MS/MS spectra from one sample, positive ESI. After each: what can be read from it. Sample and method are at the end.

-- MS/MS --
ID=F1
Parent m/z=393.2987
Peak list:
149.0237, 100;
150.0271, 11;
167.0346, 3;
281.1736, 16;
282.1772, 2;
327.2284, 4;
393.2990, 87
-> Ion C22H42NaO4+, likely [M+Na]+ of C22H42O4; structure open. It comes off at 23.9 min.

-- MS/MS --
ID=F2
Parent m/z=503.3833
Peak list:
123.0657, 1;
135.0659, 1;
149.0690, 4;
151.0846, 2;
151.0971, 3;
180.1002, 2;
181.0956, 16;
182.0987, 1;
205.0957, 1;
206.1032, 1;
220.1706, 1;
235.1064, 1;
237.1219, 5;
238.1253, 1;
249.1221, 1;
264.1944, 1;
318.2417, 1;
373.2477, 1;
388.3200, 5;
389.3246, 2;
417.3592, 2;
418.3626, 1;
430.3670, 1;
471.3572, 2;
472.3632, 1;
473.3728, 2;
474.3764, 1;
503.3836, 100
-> Losses from the precursor: CH2O to 473.3728, CH4O to 471.3572. It comes off at 23.2 min.

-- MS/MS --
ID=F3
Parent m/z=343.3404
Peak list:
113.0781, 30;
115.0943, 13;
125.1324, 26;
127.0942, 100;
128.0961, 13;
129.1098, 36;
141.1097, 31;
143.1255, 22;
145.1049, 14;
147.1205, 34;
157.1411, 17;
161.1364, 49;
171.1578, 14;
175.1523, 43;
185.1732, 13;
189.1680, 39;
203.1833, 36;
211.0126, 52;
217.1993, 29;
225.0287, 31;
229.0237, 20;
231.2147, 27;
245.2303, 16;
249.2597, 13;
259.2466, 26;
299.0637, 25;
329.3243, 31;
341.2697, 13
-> Small ions: 125.1324 C9H17+. It comes off at 22.4 min.

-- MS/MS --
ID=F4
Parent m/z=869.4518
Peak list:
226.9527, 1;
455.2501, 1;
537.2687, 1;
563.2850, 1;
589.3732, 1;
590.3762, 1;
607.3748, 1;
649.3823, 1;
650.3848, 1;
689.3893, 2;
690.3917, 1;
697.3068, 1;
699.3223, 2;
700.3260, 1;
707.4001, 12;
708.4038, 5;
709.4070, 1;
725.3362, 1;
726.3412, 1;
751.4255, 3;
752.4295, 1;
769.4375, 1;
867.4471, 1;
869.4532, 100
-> Ion C42H70NaO17+, likely [M+Na]+ of C42H70O17; structure open. It comes off at 24.2 min.
Peak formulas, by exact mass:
725.3362 C34H54NaO15+
707.4001 C36H60NaO12+
697.3068 C32H50NaO15+
689.3893 C36H58NaO11+
455.2501 C20H39O11+

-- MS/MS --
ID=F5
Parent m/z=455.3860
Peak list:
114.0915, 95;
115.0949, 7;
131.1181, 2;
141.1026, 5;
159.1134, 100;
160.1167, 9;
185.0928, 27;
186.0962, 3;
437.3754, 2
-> Candidate ion formulas, none certain: C26H51N2O4+ (78% of fragment height). The first would be C26H50N2O4 as [M+H]+. If C26H51N2O4+: main product ions: 185.0928 C8H13N2O3+, 159.1134 C7H15N2O2+, 141.1026 C7H13N2O+, 114.0915 C6H12NO+. It comes off at 22.6 min.

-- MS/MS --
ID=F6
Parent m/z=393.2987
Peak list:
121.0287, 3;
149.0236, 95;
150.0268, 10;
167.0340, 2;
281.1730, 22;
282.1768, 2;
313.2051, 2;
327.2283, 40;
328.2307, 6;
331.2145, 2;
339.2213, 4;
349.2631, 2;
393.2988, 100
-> Tentatively Di(2-ethylhexyl) adipate, CCCCC(CC)COC(=O)CCCCC(=O)OCC(CC)CCCC (C22H42O4, [M+Na]+). It comes off at 24.2 min.

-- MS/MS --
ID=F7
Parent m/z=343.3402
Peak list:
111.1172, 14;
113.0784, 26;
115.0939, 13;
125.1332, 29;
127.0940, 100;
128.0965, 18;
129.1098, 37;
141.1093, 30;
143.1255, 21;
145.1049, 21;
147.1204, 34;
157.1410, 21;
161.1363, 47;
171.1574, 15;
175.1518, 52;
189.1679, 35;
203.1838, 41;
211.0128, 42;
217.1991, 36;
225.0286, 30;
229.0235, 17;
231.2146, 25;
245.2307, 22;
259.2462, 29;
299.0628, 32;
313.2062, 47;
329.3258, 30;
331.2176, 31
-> Small ions: 125.1332 C9H17+, 111.1172 C8H15+. It comes off at 23.0 min.

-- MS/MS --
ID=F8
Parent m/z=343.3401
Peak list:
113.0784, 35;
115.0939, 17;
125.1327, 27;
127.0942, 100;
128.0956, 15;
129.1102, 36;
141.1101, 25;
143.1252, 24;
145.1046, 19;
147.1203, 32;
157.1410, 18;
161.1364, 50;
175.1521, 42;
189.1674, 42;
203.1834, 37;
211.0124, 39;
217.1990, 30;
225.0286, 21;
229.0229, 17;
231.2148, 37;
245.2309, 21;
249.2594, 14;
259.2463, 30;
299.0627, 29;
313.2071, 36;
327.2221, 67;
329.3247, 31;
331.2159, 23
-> Small ions: 125.1327 C9H17+. It comes off at 24.2 min.

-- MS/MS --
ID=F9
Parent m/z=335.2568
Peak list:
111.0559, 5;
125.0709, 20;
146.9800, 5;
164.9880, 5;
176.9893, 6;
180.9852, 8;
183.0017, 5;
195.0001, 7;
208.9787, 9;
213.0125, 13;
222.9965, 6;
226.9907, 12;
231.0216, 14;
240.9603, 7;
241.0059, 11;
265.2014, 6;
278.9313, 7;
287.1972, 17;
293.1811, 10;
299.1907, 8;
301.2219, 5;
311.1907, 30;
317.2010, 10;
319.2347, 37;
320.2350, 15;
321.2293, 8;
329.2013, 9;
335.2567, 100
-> Small ions: 111.0559 C5H7N2O+. It comes off at 21.8 min.

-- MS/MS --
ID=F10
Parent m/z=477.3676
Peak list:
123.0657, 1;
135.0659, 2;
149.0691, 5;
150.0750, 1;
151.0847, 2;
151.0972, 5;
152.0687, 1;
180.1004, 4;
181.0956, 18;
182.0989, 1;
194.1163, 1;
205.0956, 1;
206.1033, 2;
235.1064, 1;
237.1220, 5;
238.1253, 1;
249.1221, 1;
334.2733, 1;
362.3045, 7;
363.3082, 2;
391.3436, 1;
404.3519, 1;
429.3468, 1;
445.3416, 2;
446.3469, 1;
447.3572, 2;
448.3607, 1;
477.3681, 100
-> Losses from the precursor: CH2O to 447.3572, CH4O to 445.3416. It comes off at 22.7 min.

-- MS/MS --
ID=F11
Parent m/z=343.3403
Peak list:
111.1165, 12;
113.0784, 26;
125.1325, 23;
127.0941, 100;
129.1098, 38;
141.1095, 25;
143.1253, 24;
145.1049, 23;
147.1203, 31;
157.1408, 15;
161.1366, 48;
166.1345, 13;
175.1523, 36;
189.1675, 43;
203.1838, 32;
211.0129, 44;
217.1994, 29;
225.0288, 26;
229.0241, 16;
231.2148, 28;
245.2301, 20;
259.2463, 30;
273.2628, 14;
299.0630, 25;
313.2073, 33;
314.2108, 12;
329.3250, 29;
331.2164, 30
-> Small ions: 125.1325 C9H17+, 111.1165 C8H15+. It comes off at 23.1 min.

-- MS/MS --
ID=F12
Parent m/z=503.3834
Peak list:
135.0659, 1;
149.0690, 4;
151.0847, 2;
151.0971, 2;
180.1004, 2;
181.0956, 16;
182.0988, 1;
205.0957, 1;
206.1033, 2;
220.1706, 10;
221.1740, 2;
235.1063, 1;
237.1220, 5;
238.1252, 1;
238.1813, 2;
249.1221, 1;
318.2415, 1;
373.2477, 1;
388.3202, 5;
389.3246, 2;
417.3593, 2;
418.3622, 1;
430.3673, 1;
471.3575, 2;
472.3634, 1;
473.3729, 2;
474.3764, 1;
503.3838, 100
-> Losses from the precursor: CH2O to 473.3729, CH4O to 471.3575. It comes off at 23.3 min.

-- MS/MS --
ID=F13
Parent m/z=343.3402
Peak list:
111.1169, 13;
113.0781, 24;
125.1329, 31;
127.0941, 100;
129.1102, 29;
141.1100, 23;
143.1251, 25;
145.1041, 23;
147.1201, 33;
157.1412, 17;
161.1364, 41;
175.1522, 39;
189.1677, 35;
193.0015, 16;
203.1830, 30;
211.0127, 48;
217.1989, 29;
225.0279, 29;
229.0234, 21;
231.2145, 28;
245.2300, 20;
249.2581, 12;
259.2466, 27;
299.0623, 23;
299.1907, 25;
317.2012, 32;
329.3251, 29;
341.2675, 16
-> Small ions: 125.1329 C9H17+, 111.1169 C8H15+. It comes off at 21.5 min.

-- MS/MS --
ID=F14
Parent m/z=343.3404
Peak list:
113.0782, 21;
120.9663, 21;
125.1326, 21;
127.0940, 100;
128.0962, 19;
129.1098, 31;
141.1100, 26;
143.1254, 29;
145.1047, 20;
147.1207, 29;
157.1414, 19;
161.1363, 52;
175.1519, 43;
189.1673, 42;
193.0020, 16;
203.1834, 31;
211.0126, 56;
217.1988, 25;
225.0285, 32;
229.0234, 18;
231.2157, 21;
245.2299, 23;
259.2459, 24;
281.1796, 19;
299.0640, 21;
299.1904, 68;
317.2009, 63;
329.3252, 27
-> Small ions: 125.1326 C9H17+. It comes off at 21.7 min.

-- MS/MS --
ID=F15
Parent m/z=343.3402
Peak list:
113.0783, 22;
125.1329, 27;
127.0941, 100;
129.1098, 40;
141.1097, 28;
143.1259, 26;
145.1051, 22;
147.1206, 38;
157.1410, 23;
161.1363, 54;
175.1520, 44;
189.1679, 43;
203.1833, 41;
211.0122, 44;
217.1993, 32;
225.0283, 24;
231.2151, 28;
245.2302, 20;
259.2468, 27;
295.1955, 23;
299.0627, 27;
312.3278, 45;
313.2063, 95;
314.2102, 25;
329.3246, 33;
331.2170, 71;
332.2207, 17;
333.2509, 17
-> Small ions: 125.1329 C9H17+. It comes off at 23.8 min.

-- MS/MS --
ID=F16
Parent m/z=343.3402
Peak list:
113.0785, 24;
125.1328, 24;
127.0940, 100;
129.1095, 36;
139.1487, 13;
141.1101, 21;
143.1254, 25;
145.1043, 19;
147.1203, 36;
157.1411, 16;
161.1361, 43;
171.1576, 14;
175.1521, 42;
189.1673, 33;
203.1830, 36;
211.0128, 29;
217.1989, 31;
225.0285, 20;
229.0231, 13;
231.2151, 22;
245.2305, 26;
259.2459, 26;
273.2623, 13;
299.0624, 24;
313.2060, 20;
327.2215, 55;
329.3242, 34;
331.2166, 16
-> Small ions: 139.1487 C10H19+, 125.1328 C9H17+. It comes off at 24.4 min.

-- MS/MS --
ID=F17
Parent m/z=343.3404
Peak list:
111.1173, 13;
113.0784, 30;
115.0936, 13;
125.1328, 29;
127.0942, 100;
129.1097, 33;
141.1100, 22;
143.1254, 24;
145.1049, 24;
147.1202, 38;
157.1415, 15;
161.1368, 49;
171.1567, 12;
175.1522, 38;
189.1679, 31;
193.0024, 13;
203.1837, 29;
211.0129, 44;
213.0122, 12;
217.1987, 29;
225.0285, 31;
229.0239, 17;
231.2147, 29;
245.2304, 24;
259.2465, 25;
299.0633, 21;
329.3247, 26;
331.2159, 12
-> Small ions: 125.1328 C9H17+, 111.1173 C8H15+. It comes off at 22.3 min.

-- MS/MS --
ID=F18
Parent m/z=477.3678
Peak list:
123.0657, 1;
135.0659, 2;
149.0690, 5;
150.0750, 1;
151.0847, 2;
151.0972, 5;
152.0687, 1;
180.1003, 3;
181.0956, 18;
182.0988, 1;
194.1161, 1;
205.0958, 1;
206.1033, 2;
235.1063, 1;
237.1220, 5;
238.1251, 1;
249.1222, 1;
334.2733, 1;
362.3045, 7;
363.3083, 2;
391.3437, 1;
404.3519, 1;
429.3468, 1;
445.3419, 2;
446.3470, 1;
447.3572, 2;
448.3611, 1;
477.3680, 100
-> Losses from the precursor: CH2O to 447.3572, CH4O to 445.3419. It comes off at 22.5 min.

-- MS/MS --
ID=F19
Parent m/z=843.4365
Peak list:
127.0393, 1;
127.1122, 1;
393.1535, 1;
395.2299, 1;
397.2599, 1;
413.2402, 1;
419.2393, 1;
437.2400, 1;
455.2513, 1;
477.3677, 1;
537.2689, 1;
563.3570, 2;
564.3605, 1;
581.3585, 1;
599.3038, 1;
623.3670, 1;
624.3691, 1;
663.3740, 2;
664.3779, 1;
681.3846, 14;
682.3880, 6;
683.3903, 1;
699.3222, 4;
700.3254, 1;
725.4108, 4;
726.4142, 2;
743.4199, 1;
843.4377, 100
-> Losses from the precursor: C6H10O5 to 681.3846, C6H12O6 to 663.3740. It comes off at 22.8 min.

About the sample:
Sample origin: Nocardia
Acquired on: maXis
Preparation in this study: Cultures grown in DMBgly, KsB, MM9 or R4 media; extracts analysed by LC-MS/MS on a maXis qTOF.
Strain: IFM0406
Study: Dataset Creation from GNPS Molcular Networking - Pseudomonas, streptomycetes, and Nocardia spp.
Accession: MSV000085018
